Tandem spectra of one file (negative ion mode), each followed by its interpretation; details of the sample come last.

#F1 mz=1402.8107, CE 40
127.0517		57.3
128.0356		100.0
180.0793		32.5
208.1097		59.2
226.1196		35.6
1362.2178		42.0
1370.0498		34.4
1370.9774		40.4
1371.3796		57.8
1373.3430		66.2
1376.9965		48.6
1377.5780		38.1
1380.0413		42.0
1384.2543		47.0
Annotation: No confident formula. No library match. The spectrum may be mixed. Elutes at 12.3 min.

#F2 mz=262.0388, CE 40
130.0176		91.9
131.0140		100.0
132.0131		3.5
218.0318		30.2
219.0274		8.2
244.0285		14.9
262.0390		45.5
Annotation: Likely metal adduct ion. Elutes at 12.2 min.

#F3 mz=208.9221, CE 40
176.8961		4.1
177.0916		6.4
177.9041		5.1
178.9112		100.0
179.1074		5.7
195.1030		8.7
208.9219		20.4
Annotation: Likely inorganic or metal-containing ion. A better scan would help confirm this. The spectrum may be mixed. Elutes at 12.3 min.

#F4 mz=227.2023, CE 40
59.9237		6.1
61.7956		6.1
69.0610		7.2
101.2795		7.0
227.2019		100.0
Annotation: Ion formula probably C14H27O2-. A better scan would help confirm this. Elutes at 12.3 min.

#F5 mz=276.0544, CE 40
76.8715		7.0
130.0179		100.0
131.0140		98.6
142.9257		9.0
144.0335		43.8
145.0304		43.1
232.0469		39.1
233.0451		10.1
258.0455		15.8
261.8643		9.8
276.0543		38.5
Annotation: Ranked ion formulas (unconfirmed): C13H11ClN3O2- 0.45. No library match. Elutes at 12.2 min.

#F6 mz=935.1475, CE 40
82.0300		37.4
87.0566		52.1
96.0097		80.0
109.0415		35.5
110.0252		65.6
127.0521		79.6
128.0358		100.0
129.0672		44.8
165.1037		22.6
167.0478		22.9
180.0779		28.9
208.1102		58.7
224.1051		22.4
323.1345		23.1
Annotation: No confident formula. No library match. The spectrum may be mixed. Elutes at 12.2 min.

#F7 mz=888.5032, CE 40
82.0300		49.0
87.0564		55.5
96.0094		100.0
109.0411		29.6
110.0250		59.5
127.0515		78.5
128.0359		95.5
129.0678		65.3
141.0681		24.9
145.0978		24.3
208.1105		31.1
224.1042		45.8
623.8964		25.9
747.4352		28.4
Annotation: No confident formula. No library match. The spectrum may be mixed. Elutes at 12.2 min.

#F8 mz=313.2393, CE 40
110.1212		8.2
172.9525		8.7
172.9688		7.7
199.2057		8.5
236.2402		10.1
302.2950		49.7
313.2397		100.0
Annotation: Ion formula probably C18H33O4-. Elutes at 12.2 min.

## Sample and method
Organism: Mus musculus
Acquired on: Thermo Q Exactive HF hybrid Orbitrap
Genotype: Shank3b knockout
Material: anterior cingulate cortex
Sample: sample source: Anterior Cingulate Cortex
Project: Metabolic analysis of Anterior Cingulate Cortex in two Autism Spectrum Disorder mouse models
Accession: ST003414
